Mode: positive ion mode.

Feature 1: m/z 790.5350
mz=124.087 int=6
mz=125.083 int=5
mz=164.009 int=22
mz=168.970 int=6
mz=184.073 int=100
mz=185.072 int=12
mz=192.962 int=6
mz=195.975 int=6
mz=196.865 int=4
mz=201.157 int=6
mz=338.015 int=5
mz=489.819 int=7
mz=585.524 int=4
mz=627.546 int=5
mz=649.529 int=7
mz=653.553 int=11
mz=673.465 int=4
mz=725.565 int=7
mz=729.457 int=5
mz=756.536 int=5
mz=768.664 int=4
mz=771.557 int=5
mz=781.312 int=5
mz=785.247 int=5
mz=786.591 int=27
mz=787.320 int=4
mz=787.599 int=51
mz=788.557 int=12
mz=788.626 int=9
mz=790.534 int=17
Ion formula probably C45H77NO8P+. Retention 6.8 min.

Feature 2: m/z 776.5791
mz=97.100 int=7
mz=109.100 int=7 annotation=C8H13+
mz=115.109 int=6
mz=120.092 int=6
mz=146.978 int=10
mz=184.073 int=100 annotation=C5H15NO4P+
mz=186.078 int=7
mz=354.318 int=8
mz=380.278 int=7 annotation=C22H38NO4+
mz=385.232 int=10
mz=385.272 int=41 annotation=C25H37O3+
mz=386.280 int=7 annotation=C21H41NO3P+
mz=392.293 int=30 annotation=C27H38NO+
mz=393.292 int=21
mz=450.328 int=6
mz=508.276 int=12
mz=508.311 int=8
mz=514.437 int=6 annotation=C30H61NO3P+
mz=573.487 int=21
mz=574.504 int=6 annotation=C33H68NO6+
mz=576.512 int=6
mz=606.132 int=6
mz=627.533 int=6 annotation=C41H71O4+
mz=632.521 int=6 annotation=C39H70NO5+
mz=635.539 int=12 annotation=C39H74NO3P+•
mz=636.550 int=8
mz=645.457 int=6
mz=666.488 int=7
mz=701.236 int=6
mz=719.419 int=10
mz=719.466 int=12
mz=720.468 int=8
mz=721.486 int=12
mz=725.543 int=8
mz=773.306 int=6
mz=774.598 int=9
Ion formula probably C42H83NO9P+. Class: Glycerophospholipids. Confidence 0.53. Retention 6.9 min.

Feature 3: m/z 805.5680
mz=125.000 int=5 annotation=C2H6O4P+
mz=184.073 int=100 annotation=C5H15NO4P+
mz=621.488 int=12
mz=622.491 int=5
mz=623.491 int=4
mz=745.494 int=9
mz=747.489 int=6 annotation=C38H72N2O10P+
mz=802.533 int=5
mz=805.557 int=18
Tentatively the lipid PC 34:3;O2 (C42H78NO10P, [M+NH4]+). Confidence 0.56. Retention 7.2 min.

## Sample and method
Species: Homo sapiens
Instrument: maXis
Study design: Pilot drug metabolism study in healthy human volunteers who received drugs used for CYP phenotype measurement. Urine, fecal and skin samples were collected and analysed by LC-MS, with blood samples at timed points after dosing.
Study: DrugMetabolism
